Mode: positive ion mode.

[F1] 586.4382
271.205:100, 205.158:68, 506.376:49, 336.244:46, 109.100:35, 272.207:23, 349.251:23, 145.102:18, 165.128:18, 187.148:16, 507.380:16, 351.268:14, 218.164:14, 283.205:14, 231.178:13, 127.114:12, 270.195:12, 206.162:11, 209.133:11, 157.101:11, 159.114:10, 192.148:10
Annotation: Fragments with one fitting formula: 157.101 C12H13+, 109.100 C8H13+. RT = 629 s

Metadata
Source given for the study: food metagenome
Mass spectrometer: maXis
Study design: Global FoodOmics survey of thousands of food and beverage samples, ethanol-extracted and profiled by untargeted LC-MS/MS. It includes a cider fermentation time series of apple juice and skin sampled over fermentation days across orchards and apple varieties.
This injection: material: food; method: C18 reverse phase, positive ESI, maXis Impact HD; extract: ethanol-water
Study: GFOP - Food - Plate1-26;28
